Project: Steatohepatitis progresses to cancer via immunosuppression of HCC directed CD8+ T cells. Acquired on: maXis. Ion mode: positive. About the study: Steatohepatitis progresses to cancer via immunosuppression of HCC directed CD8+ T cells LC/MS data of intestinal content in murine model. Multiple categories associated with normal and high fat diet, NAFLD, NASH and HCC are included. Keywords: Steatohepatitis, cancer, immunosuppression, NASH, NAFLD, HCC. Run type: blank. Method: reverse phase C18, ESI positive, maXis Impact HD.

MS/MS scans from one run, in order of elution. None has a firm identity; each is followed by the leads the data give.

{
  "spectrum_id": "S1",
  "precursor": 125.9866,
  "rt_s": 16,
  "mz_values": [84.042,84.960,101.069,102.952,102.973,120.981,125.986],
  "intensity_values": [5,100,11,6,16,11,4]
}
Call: Probably not a sample metabolite as such: calcium adduct ion, CaC3H4NO2+.

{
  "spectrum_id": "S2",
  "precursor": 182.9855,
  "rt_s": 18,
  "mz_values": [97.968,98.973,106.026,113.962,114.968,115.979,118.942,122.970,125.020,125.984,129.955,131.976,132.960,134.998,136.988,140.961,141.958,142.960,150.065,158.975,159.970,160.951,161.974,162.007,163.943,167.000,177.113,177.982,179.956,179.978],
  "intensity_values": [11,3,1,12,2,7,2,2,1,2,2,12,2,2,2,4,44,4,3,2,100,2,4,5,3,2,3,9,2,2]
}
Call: Reads as inorganic or metal-containing ion.

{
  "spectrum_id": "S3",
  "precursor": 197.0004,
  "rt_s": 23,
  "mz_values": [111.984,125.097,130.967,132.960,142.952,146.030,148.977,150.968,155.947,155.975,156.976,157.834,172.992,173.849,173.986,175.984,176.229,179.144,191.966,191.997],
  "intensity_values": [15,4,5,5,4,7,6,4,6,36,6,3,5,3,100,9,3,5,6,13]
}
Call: Reads as inorganic or metal-containing ion.

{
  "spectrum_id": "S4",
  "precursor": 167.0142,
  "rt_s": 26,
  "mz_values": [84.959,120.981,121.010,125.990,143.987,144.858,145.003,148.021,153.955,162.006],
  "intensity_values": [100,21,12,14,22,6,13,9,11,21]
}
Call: Best ion formula, uncertain: C5H9Cl2N2+. Another ion of the same compound would help confirm this.

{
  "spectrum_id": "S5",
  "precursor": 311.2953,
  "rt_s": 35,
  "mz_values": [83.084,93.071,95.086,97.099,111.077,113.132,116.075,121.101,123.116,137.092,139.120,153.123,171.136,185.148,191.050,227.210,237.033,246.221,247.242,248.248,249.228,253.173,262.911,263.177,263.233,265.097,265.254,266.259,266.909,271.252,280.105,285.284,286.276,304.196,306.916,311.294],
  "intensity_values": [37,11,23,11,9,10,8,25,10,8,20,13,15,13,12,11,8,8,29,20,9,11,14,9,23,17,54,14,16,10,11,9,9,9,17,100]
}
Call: Best ion formula, uncertain: C20H39O2+.

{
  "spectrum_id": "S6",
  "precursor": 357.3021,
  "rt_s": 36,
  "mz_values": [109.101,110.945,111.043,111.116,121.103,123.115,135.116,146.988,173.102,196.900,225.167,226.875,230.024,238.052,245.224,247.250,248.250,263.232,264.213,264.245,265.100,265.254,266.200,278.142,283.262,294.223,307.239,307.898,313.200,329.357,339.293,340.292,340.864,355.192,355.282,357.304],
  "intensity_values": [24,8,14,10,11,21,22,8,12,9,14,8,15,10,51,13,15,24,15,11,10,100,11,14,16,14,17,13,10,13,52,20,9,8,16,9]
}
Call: Best ion formula, uncertain: C21H41O4+.
Peaks: 339.293 = C21H39O3+ | 283.262 = C18H35O2+ | 265.254 = C18H33O+ | 245.224 = C18H29+ | 135.116 = C10H15+ | 121.103 = C9H13+ | 111.116 = C8H15+ | 111.043 = C6H7O2+ | 109.101 = C8H13+

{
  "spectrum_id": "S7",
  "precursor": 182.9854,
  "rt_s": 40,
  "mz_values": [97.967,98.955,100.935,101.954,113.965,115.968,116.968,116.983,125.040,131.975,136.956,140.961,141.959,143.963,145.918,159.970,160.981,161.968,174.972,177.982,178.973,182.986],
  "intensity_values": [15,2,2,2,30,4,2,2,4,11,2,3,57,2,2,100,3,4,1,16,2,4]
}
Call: Reads as inorganic or metal-containing ion.

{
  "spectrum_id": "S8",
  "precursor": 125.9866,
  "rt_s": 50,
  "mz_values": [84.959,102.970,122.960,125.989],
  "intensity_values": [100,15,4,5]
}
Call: Best ion formula, uncertain: C3H6Cl2N+. This scan alone may not settle the call.
Peaks: 125.989 = C3H6Cl2N+ (precursor) | 84.959 = CH3Cl2+

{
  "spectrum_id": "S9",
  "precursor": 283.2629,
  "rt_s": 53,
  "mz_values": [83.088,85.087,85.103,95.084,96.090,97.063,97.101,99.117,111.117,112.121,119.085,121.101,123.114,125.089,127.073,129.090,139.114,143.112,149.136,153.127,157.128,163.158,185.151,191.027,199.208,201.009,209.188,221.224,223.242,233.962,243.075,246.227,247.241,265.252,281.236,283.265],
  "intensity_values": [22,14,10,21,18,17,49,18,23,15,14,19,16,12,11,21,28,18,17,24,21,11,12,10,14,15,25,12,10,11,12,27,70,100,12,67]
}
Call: Probably FA 18:1, C18H34O2, as [M+H]+.
Peaks: 283.265 = C18H35O2+ (precursor) | 265.252 = C18H33O+ | 247.241 = C18H31+ | 223.242 = C16H31+ | 221.224 = C16H29+ | 209.188 = C14H25O+ | 153.127 = C10H17O+ | 129.090 = C7H13O2+ | 121.101 = C9H13+ | 119.085 = C9H11+ | 111.117 = C8H15+ | 99.117 = C7H15+ | 97.101 = C7H13+ | 97.063 = C6H9O+ | 95.084 = C7H11+ | 85.103 = C6H13+

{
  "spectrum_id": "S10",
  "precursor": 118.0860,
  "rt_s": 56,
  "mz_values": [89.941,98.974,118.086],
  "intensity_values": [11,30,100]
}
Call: Best ion formula, uncertain: C5H12NO2+. This scan alone may not settle the call.

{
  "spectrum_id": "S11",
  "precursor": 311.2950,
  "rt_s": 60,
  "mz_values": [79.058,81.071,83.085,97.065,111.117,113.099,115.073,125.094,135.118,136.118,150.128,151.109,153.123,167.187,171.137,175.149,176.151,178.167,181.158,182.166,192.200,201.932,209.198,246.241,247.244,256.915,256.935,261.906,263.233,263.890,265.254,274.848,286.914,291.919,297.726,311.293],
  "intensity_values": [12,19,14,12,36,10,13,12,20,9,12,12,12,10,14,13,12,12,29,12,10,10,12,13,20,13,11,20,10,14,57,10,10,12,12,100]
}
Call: A weak lead: FA 18:1 ethyl ester, C20H38O2, [M+H]+.

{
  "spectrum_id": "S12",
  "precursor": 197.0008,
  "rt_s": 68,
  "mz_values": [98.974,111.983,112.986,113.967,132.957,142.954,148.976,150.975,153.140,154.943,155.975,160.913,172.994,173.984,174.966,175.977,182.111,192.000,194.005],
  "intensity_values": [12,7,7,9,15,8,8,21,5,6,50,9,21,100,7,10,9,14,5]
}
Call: Reads as inorganic or metal-containing ion.

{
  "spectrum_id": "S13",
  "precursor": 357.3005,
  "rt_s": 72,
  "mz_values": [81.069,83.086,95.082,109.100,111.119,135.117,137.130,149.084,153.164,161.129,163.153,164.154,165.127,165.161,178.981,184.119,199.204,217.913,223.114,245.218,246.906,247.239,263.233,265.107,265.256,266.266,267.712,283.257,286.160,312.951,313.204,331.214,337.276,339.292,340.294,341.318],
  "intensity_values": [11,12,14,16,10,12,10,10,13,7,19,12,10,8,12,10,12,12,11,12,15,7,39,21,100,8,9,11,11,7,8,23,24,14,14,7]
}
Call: Ion formula C21H41O4+; adduct and structure open. Much of the strong signal is not assigned to this ion.

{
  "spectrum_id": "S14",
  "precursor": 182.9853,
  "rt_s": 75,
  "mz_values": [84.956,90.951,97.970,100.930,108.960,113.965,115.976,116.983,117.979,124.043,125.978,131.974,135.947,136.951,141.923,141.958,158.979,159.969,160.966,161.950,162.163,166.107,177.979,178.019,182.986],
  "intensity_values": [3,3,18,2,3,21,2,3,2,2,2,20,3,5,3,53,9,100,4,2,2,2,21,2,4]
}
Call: Reads as inorganic or metal-containing ion.

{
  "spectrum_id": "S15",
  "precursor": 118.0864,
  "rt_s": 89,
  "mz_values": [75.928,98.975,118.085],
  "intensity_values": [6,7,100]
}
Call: Ion formula C5H12NO2+; adduct and structure open.
